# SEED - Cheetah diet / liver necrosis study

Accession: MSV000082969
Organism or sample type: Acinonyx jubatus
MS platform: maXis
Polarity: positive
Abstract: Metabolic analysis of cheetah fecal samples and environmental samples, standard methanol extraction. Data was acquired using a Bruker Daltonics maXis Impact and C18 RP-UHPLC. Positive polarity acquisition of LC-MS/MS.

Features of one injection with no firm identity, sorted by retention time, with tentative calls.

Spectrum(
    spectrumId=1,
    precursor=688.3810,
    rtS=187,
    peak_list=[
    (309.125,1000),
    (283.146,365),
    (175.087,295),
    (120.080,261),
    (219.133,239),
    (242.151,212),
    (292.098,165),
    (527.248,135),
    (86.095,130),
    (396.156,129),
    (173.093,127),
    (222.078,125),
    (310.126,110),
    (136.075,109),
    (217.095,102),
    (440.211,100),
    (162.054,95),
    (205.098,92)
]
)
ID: Small ions: 120.080 C8H10N+. Commonly read as 120.080 (phenylalanine immonium), though other structures fit.

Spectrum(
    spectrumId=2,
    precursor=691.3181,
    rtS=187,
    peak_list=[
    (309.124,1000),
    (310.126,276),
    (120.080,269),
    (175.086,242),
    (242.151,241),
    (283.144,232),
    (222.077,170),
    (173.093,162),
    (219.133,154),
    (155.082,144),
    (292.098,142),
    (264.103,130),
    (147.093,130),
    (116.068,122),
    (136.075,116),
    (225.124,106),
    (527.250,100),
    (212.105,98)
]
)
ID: Best ion formula, uncertain: C33H47N4O12+. This scan alone may not settle the call.
Peaks:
309.124 C18H17N2O3+
283.144 C17H19N2O2+
264.103 C17H14NO2+
225.124 C11H17N2O3+
222.077 C11H12NO4+
219.133 C9H19N2O4+
175.086 C10H11N2O+
173.093 C7H13N2O3+
155.082 C7H11N2O2+
147.093 C9H11N2+
136.075 C6H8N4+•
120.080 C8H10N+

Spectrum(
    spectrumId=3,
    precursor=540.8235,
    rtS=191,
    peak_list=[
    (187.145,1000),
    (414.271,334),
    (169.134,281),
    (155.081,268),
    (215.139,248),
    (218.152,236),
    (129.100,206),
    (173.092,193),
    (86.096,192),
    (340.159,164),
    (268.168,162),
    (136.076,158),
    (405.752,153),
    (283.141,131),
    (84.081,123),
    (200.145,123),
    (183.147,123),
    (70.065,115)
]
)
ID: Small ions: 173.092 C7H13N2O3+, 169.134 C9H17N2O+, 136.076 C8H10NO+, 86.096 C5H12N+, 84.081 C5H10N+, 70.065 C4H8N+. Commonly read as 136.076 (tyrosine immonium), 86.096 (leucine or isoleucine immonium), though other structures fit.
